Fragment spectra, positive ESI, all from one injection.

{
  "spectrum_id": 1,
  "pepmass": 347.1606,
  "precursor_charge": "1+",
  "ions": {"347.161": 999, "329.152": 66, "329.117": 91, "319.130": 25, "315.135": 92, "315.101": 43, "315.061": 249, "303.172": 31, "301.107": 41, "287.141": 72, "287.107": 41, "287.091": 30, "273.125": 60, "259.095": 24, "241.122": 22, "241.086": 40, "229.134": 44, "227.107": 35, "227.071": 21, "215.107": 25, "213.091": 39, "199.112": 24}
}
Best ion formula, uncertain: C18H23N2O5+. A better scan would help confirm this. Retention 357 s.

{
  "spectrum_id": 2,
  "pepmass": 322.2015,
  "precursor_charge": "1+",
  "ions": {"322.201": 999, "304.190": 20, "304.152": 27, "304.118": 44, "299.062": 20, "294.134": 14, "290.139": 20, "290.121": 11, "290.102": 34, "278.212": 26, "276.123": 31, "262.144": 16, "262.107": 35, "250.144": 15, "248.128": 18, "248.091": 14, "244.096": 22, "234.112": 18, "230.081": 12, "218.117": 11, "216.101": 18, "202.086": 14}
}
Best ion formula, uncertain: C18H28NO4+. A better scan would help confirm this. Retention 357 s.

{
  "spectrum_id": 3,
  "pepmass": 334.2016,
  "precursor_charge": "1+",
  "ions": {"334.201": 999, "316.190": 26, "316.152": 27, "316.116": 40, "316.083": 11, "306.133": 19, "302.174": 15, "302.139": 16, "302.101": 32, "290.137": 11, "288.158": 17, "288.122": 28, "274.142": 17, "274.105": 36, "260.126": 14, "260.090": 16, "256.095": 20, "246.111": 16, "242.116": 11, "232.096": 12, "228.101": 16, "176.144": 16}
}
Best ion formula, uncertain: C19H28NO4+. A better scan would help confirm this. Retention 359 s.

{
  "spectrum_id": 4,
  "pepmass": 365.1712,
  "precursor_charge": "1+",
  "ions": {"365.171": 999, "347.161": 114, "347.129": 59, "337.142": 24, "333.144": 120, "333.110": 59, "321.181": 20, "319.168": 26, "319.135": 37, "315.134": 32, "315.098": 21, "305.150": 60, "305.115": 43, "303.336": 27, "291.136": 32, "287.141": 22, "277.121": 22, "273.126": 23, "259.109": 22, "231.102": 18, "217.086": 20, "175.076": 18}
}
Composition C18H25N2O6+; not identified further. Retention 360 s.

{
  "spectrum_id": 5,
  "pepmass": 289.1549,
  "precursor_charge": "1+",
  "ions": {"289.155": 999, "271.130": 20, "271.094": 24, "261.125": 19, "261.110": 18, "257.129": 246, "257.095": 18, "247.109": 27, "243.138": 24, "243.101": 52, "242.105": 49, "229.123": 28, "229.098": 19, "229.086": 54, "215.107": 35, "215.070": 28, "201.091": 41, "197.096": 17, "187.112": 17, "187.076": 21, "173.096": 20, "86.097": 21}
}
Ion C16H21N2O3+, likely [M+H]+ of C16H20N2O3; structure open. Retention 361 s.
Fragment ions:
- 289.155 C16H21N2O3+ (precursor)
- 261.125 C14H17N2O3+
- 257.129 C15H17N2O2+
- 247.109 C13H15N2O3+
- 243.101 C15H15O3+
- 242.105 C14H14N2O2+•
- 229.123 C15H17O2+
- 229.098 C13H13N2O2+
- 229.086 C14H13O3+
- 215.107 C14H15O2+
- 215.070 C13H11O3+
- 201.091 C13H13O2+
- 197.096 C14H13O+
- 187.112 C13H15O+
- 187.076 C12H11O2+
- 173.096 C12H13O+
- 86.097 C5H12N+
Ranked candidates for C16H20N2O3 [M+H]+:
- COC(=O)c1ccc(C)cc1C1=NC(C)(C(C)C)C(=O)N1: 0.06
- Imazamethabenz methyl (meta), COC(=O)c1cc(C)ccc1C1=NC(C)(C(C)C)C(=O)N1: 0.04
- not listed: 0.90

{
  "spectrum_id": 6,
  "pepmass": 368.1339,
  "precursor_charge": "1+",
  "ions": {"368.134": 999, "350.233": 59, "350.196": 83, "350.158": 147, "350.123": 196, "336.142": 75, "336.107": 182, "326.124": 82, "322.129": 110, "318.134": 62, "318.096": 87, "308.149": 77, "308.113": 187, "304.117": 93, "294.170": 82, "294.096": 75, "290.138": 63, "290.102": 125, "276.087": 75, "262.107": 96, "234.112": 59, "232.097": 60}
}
Best ion formula, uncertain: C17H22NO8+. The call may need more than this one scan. Retention 361 s.
Fragment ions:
- 368.134 C17H22NO8+ (precursor)
- 326.124 C15H20NO7+
- 322.129 C16H20NO6+
- 308.113 C15H18NO6+
- 304.117 C13H20O8+•
- 290.102 C15H16NO5+
- 276.087 C14H14NO5+
- 234.112 C13H16NO3+
- 232.097 C13H14NO3+

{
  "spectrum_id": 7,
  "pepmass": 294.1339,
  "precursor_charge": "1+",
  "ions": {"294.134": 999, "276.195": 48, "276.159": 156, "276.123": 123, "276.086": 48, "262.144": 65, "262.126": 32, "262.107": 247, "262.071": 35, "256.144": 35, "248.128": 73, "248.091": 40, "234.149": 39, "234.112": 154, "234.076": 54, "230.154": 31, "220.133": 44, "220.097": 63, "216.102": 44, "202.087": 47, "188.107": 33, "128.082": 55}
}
Composition C15H20NO5+; not identified further. Retention 362 s.

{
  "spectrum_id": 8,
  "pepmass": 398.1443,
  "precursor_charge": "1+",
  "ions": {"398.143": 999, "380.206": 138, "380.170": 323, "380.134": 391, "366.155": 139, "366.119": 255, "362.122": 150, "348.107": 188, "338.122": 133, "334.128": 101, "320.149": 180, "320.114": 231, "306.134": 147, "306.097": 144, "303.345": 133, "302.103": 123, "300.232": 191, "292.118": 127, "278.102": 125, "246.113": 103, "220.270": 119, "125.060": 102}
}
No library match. Formula: undetermined. Precursor loses H2O to 380.134, CH4O to 366.119, CH2O2 + H2O to 334.128. Fragments with one fitting formula: 125.060 C7H9O2+. Retention 362 s.

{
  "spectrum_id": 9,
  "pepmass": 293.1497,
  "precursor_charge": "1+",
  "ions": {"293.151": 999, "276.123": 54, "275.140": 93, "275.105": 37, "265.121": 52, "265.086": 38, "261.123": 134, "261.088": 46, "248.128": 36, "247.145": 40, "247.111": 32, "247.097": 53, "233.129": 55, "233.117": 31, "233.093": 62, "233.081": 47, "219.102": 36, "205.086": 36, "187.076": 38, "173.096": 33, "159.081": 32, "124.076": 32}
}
Ion C15H21N2O4+, likely [M+H]+ of C15H20N2O4; structure open. Retention 363 s.
Fragment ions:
- 293.151 C15H21N2O4+ (precursor)
- 276.123 C15H18NO4+
- 275.140 C15H19N2O3+
- 261.123 C14H17N2O3+
- 248.128 C14H18NO3+
- 247.145 C14H19N2O2+
- 247.097 C14H15O4+
- 233.129 C13H17N2O2+
- 233.117 C14H17O3+
- 233.093 C12H13N2O3+
- 233.081 C13H13O4+
- 219.102 C13H15O3+
- 205.086 C12H13O3+
- 187.076 C12H11O2+
- 173.096 C12H13O+
- 159.081 C11H11O+
- 124.076 C7H10NO+

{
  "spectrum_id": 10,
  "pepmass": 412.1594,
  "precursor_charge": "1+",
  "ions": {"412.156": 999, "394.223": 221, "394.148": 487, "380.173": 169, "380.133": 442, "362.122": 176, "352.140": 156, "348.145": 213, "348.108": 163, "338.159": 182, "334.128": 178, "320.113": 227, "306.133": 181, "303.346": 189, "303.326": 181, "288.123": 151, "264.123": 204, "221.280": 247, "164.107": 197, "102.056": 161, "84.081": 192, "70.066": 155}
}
Best ion formula, uncertain: C19H26NO9+. A better scan would help confirm this. Retention 364 s.
Fragment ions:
- 352.140 C17H22NO7+
- 348.145 C18H22NO6+
- 348.108 C17H18NO7+
- 320.113 C16H18NO6+
- 306.133 C16H20NO5+
- 288.123 C16H18NO4+
- 264.123 C14H18NO4+
- 164.107 C10H14NO+
- 102.056 C4H8NO2+
- 84.081 C5H10N+
- 70.066 C4H8N+

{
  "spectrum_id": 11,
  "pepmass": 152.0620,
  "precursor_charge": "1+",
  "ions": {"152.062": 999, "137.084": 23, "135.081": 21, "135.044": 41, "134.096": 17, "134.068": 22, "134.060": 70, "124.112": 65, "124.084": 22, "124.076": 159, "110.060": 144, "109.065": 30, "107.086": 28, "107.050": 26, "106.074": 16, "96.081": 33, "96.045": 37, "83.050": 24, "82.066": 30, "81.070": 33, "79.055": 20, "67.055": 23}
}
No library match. Formula: undetermined. Retention 365 s.

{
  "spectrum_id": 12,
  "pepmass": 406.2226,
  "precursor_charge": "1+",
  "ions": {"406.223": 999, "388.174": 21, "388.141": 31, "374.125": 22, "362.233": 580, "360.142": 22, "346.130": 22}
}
Best ion formula, uncertain: C22H32NO6+. Retention 365 s.
Fragment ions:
- 406.223 C22H32NO6+ (precursor)
- 362.233 C21H32NO4+

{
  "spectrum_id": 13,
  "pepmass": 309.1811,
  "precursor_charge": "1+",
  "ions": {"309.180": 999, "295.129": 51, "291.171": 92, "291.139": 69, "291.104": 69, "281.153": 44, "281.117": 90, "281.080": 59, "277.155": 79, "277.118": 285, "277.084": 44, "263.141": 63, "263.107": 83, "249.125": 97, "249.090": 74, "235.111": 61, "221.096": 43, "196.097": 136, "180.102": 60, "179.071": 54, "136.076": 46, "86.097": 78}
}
Best ion formula, uncertain: C16H25N2O4+. A better scan would help confirm this. Retention 366 s.

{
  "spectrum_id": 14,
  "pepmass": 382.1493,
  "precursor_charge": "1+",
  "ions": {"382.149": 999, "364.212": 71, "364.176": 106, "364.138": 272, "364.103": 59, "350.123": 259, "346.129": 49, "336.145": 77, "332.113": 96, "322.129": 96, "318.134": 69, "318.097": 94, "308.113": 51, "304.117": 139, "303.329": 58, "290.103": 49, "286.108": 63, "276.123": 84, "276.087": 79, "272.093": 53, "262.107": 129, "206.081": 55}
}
Best ion formula, uncertain: C18H24NO8+. This ion alone may not settle the call. Retention 366 s.
Fragment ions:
- 382.149 C18H24NO8+ (precursor)
- 346.129 C18H20NO6+
- 336.145 C17H22NO6+
- 332.113 C17H18NO6+
- 322.129 C16H20NO6+
- 318.134 C17H20NO5+
- 308.113 C15H18NO6+
- 290.103 C15H16NO5+
- 286.108 C16H16NO4+
- 276.123 C15H18NO4+
- 276.087 C14H14NO5+
- 272.093 C15H14NO4+
- 262.107 C14H16NO4+
- 206.081 C11H12NO3+

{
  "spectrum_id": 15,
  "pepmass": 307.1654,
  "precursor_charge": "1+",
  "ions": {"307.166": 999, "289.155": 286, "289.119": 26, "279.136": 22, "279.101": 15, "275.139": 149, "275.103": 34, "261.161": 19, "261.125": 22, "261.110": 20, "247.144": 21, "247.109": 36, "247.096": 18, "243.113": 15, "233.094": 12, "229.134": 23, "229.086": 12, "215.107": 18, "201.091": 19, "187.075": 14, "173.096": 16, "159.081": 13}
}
Ion C16H23N2O4+, likely [M+H]+ of C16H22N2O4; structure open. Retention 368 s.
Fragment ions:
- 307.166 C16H23N2O4+ (precursor)
- 289.155 C16H21N2O3+
- 275.139 C15H19N2O3+
- 261.161 C15H21N2O2+
- 261.125 C14H17N2O3+
- 247.144 C14H19N2O2+
- 247.109 C13H15N2O3+
- 243.113 C14H15N2O2+
- 233.094 C12H13N2O3+
- 229.134 C14H17N2O+
- 229.086 C14H13O3+
- 215.107 C14H15O2+
- 201.091 C13H13O2+
- 187.075 C12H11O2+
- 173.096 C12H13O+
- 159.081 C11H11O+

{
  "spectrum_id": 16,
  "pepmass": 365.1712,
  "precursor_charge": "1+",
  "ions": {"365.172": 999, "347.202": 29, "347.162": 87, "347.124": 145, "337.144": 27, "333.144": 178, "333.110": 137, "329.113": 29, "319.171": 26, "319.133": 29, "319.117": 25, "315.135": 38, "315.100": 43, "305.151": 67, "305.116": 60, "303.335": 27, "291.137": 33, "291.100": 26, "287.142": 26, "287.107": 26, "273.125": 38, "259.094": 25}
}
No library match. Formula: undetermined. Precursor loses H2O to 347.162, C2H4O2 to 305.151. Retention 368 s.

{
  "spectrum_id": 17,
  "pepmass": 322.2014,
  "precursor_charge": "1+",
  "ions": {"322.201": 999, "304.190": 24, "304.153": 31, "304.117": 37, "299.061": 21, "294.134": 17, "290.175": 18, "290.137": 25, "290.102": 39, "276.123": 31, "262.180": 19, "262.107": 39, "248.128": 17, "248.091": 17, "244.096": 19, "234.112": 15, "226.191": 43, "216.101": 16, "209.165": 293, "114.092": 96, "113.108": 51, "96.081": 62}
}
Composition C18H28NO4+; not identified further. A better scan would help confirm this. Retention 370 s.

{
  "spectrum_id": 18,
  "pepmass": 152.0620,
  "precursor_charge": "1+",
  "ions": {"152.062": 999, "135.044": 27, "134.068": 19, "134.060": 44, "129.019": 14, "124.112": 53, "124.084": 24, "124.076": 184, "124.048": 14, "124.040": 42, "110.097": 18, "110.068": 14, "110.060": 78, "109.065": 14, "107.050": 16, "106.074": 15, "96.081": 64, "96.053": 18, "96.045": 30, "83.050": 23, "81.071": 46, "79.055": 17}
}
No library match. Formula: undetermined. Retention 371 s.

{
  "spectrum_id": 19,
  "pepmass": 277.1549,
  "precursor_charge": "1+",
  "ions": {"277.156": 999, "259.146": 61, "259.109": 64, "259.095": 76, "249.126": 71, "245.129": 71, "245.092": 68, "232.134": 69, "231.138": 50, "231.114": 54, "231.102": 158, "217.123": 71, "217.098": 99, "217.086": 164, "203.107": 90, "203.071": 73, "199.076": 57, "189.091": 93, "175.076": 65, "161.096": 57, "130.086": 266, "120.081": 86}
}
Best ion formula, uncertain: C15H21N2O3+. A better scan would help confirm this. Retention 372 s.
Fragment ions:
- 277.156 C15H21N2O3+ (precursor)
- 259.146 C15H19N2O2+
- 245.129 C14H17N2O2+
- 232.134 C14H18NO2+
- 231.114 C13H15N2O2+
- 231.102 C14H15O3+
- 217.123 C14H17O2+
- 217.098 C12H13N2O2+
- 217.086 C13H13O3+
- 203.107 C13H15O2+
- 203.071 C12H11O3+
- 199.076 C13H11O2+
- 189.091 C12H13O2+
- 175.076 C11H11O2+
- 161.096 C11H13O+
- 130.086 C6H12NO2+
- 120.081 C8H10N+

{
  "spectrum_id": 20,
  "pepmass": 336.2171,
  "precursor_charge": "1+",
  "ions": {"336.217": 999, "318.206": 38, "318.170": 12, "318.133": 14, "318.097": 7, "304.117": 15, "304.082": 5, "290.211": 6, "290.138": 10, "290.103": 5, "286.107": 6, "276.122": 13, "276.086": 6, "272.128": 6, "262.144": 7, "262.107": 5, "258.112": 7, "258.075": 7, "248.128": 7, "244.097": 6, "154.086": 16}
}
Best ion formula, uncertain: C19H30NO4+. Retention 374 s.

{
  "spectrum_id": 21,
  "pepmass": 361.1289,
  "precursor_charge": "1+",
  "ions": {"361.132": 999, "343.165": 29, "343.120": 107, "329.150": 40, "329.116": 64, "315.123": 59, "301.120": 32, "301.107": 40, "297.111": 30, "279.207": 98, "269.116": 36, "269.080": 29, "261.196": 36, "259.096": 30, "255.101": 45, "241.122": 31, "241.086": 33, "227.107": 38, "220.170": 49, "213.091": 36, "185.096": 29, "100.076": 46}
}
Reads as metal adduct ion. Retention 374 s.

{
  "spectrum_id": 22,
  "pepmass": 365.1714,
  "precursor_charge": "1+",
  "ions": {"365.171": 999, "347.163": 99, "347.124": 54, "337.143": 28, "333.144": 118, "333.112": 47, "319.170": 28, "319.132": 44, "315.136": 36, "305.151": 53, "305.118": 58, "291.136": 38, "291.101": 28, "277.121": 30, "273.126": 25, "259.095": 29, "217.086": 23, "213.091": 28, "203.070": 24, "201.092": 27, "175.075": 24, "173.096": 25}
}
Best ion formula, uncertain: C21H26NaO4+. This ion alone may not settle the call. Retention 375 s.
Fragment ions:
- 365.171 C21H26NaO4+ (precursor)
- 347.163 C21H24NaO3+
- 337.143 C19H22NaO4+
- 319.132 C19H20NaO3+
- 291.136 C18H20NaO2+
- 277.121 C17H18NaO2+
- 273.126 C18H18NaO+
- 259.095 C13H16NaO4+
- 217.086 C13H13O3+
- 213.091 C14H13O2+
- 203.070 C12H11O3+
- 201.092 C13H13O2+
- 175.075 C11H11O2+
- 173.096 C12H13O+

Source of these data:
Listed for the study as a whole: Synechococcus, environmental samples
MS platform: Orbitrap QExactive HF
Study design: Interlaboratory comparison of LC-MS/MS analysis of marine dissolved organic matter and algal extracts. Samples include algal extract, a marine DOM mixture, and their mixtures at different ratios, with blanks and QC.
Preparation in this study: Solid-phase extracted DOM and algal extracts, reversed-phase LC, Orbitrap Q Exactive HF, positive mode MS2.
Material: mixture of algal extract and marine DOM
Study: DOM Interlab-LCMS 2021 - lab15
Tags: DOM, Interlab Study
